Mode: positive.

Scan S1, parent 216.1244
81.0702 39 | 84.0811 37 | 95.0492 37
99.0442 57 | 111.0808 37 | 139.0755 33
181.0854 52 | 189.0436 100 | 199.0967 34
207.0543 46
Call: Precursor loses C5H8O4 to 84.0811. Fragments with one fitting formula: 111.0808 C7H11O+, 99.0442 C5H7O2+, 95.0492 C6H7O+, 84.0811 C5H10N+, 81.0702 C6H9+. Possible markers: 84.0811 (lysine or pipecolate immonium). Retention 0.8 min.

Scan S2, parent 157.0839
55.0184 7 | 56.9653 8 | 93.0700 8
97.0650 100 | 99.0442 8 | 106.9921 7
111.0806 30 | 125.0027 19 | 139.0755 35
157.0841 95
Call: Best ion formula, uncertain: C6H14NaO3+. This scan alone may not settle the call. Estimated probability 0.79. Retention 0.8 min.
Fragment ions: m/z 55.0184 C3H3O+; m/z 97.0650 C6H9O+ (H5NaO2 lost); m/z 157.0841 C6H14NaO3+ precursor

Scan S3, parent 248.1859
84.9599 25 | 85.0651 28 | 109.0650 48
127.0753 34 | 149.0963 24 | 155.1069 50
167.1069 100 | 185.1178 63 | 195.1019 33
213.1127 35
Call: C12H26NO4+; most likely C12H22O4 as [M+NH4]+. No structure assigned. Estimated probability 0.87. Retention 0.8 min.
Fragment ions: m/z 85.0651 C5H9O+; m/z 109.0650 C7H9O+; m/z 127.0753 C7H11O2+; m/z 149.0963 C10H13O+ (C2H13NO3 lost); m/z 155.1069 C9H15O2+ (C3H11NO2 lost); m/z 167.1069 C10H15O2+ (C2H11NO2 lost); m/z 185.1178 C10H17O3+ (C2H9NO lost)

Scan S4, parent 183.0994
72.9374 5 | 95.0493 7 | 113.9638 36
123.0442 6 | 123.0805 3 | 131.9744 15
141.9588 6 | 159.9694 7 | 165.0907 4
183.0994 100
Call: Best ion formula, uncertain: C6H11N6O+. This scan alone may not settle the call. Retention 0.8 min.

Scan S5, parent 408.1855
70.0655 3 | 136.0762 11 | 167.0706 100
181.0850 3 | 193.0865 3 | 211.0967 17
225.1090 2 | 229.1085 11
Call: Tentatively COc1cc(CC(O)CO)cc(OC)c1OC1OC(CO)C(O)C(O)C1O or a related isomer (C17H26O10, [M+NH4]+). Estimated probability 0.52. Retention 0.8 min.
Fragment ions: m/z 167.0706 C9H11O3+; m/z 211.0967 C11H15O4+; m/z 229.1085 C11H17O5+
Chance of each structure for C17H26O10 [M+NH4]+: COc1cc(CC(O)CO)cc(OC)c1OC1OC(CO)C(O)C(O)C1O, p=52%; Todatriol glucoside, COc1cc(CC(O)COC2OC(CO)C(O)C(O)C2O)cc(O)c1OC, p=10%; COc1cc(CC(O)COC2OC(CO)C(O)C(O)C2O)cc(OC)c1O, p=6%; other, p=32%

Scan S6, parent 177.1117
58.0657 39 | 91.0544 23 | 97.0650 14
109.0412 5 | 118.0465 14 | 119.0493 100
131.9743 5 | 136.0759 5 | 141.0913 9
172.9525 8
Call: C8H17O4+; most likely C8H16O4 as [M+H]+. No structure assigned. Some main peaks are unassigned, so the spectrum may be mixed. Retention 0.8 min.

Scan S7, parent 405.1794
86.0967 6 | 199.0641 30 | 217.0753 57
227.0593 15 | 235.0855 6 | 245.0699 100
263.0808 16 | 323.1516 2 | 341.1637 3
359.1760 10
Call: Fragments with one fitting formula: 86.0967 C5H12N+. Tentative formulas, best first: C16H29N4O6S+, score 0.20. Retention 0.9 min.

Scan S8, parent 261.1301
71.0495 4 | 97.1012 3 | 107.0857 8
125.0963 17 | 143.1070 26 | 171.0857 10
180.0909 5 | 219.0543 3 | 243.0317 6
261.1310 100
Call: Tentatively pentaethylene glycol, OCCOCCOCCOCCOCCO or a related isomer (C10H22O6, [M+Na]+). This ion alone may not settle the call. Estimated probability 0.51. Retention 0.9 min.
Fragment ions: m/z 71.0495 C4H7O+; m/z 97.1012 C7H13+; m/z 107.0857 C8H11+; m/z 143.1070 C8H15O2+; m/z 261.1310 C10H22NaO6+ precursor

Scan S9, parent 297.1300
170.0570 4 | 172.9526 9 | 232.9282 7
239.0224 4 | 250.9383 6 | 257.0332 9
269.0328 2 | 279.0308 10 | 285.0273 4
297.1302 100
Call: Likely inorganic or metal-containing ion. This scan alone may not settle the call. Estimated probability 0.77. Retention 0.9 min.

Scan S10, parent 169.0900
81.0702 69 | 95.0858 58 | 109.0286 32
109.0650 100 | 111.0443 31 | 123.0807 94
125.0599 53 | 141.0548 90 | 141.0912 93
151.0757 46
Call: Unassigned. Retention 0.9 min.

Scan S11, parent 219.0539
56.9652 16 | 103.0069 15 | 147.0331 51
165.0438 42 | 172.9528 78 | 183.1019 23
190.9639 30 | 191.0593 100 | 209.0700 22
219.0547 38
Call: Probably not a sample metabolite as such: calcium adduct ion, CaC8H14NO2Na+. Estimated probability 0.56. Retention 0.9 min.

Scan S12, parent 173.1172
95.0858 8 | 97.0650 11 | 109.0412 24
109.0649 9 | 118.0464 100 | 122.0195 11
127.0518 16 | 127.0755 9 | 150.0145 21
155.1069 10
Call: C9H17O3+; most likely C9H16O3 as [M+H]+. No structure assigned. Some main peaks are unassigned, so the spectrum may be mixed. Retention 0.9 min.

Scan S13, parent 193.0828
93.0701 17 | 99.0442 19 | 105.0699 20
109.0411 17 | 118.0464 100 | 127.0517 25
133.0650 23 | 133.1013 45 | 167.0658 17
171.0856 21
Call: Best ion formula, uncertain: C9H14NaO3+. This spectrum alone may not be enough to confirm it. Retention 0.9 min.

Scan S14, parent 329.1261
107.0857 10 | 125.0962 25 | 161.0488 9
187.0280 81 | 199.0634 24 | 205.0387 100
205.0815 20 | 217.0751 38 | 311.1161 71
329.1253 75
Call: Precursor loses H2O to 311.1161. Fragments with one fitting formula: 107.0857 C8H11+. Retention 0.9 min.

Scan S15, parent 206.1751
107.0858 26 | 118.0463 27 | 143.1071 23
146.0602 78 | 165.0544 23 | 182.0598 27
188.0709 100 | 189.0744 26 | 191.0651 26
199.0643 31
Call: Best ion formula, uncertain: C10H24NO3+. Some main peaks are unassigned, so the spectrum may be mixed. Retention 0.9 min.

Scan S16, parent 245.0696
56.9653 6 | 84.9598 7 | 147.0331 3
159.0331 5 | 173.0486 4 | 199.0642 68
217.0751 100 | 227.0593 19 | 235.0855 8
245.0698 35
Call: Likely metal adduct ion. Estimated probability 0.85. Retention 1.0 min.

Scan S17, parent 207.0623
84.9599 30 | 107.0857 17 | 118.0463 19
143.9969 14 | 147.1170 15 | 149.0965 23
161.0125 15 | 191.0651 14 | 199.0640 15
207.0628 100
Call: Best ion formula, uncertain: C9H12NaO4+. This ion alone may not settle the call. Some main peaks are unassigned, so the spectrum may be mixed. Retention 1.0 min.

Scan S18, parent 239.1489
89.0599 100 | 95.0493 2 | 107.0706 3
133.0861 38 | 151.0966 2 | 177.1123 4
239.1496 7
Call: Likely pentaethylene glycol, OCCOCCOCCOCCOCCO (C10H22O6, [M+H]+). Likely class: Organooxygen compounds. Estimated probability 0.89. Retention 1.0 min.
Fragment ions: m/z 89.0599 C4H9O2+ (piece *CCOCCO); m/z 239.1496 C10H23O6+ precursor
Chance of each structure for C10H22O6 [M+H]+: pentaethylene glycol, OCCOCCOCCOCCOCCO, p=89%; other, p=11%

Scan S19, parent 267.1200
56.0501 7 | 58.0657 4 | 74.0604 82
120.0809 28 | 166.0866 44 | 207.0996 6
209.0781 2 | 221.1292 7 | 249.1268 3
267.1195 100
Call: Fragments with one fitting formula: 120.0809 C8H10N+, 74.0604 C3H8NO+, 56.0501 C3H6N+. Possible markers: 120.0809 (phenylalanine immonium). Retention 1.0 min.

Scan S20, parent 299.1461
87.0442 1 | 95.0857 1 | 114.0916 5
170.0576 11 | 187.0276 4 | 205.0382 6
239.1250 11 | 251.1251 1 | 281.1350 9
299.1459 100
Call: Best ion formula, uncertain: C13H24NaO6+. This scan alone may not settle the call. Retention 1.1 min.

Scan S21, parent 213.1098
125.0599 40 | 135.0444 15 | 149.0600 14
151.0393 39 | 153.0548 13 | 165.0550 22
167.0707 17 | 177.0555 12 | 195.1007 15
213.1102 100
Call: Best ion formula, uncertain: C9H18NaO4+. This spectrum alone may not be enough to confirm it. Retention 1.1 min.

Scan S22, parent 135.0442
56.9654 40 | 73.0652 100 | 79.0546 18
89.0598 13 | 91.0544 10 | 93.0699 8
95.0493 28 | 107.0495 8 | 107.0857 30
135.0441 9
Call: Best ion formula, uncertain: C8H7O2+. Some main peaks are unassigned, so the spectrum may be mixed. Retention 1.1 min.

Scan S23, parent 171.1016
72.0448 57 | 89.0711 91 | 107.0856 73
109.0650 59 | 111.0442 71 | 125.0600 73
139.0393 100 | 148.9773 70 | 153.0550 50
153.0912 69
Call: C9H15O3+; most likely C9H14O3 as [M+H]+. No structure assigned. Estimated probability 0.92. Retention 1.1 min.
Fragment ions: m/z 107.0856 C8H11+ (CH2O2 + H2O lost); m/z 109.0650 C7H9O+ (C2H6O2 lost); m/z 111.0442 C6H7O2+ (C3H8O lost); m/z 125.0600 C7H9O2+ (C2H6O lost); m/z 153.0912 C9H13O2+ (H2O lost)

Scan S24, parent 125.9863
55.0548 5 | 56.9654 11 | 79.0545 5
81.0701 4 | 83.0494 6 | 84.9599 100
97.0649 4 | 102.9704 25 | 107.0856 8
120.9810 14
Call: Probably not a sample metabolite as such: calcium adduct ion, CaC3H4NO2+. Estimated probability 0.65. Retention 1.1 min.

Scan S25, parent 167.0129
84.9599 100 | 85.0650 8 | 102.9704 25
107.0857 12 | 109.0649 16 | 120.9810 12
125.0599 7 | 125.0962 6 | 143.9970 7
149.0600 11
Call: Probably not a sample metabolite as such: calcium adduct ion, CaC5H7N2O2+. This scan alone may not settle the call. Estimated probability 0.87. Retention 1.1 min.

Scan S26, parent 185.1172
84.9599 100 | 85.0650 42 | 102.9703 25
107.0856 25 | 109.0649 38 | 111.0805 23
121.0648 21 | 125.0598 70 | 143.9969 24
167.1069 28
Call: C10H17O3+; most likely C10H16O3 as [M+H]+. No structure assigned. Estimated probability 0.85. Retention 1.1 min.
Fragment ions: m/z 85.0650 C5H9O+; m/z 107.0856 C8H11+ (C2H6O3 lost); m/z 109.0649 C7H9O+ (C3H8O2 lost); m/z 111.0805 C7H11O+ (C3H6O2 lost); m/z 121.0648 C8H9O+ (C2H8O2 lost); m/z 125.0598 C7H9O2+ (C3H8O lost); m/z 167.1069 C10H15O2+ (H2O lost)

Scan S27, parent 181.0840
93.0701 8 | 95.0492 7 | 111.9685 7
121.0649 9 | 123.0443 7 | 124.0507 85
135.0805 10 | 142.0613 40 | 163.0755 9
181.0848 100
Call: Best ion formula, uncertain: C10H13O3+. Retention 1.1 min.

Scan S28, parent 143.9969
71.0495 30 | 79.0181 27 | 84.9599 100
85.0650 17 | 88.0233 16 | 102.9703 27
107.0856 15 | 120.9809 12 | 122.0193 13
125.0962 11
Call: Fragments with one fitting formula: 79.0181 C5H3O+. Retention 1.1 min.

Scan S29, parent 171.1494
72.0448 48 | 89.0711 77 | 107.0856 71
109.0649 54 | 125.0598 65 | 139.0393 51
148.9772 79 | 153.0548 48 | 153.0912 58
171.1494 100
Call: Best ion formula, uncertain: C9H19N2O+. This scan alone may not settle the call. Some main peaks are unassigned, so the spectrum may be mixed. Retention 1.1 min.

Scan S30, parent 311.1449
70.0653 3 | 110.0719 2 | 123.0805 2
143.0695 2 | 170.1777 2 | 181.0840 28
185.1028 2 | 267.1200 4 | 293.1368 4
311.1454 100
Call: Fragments with one fitting formula: 70.0653 C4H8N+. Retention 1.1 min.

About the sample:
Source: Homo sapiens
Acquired on: Q Exactive
Run details: extract: ethanol-water (9:1); material: oral cavity; method: C18 positive ESI, Q Exactive; clinical group: healthy
Title: Amerindians UrbanizationGradient
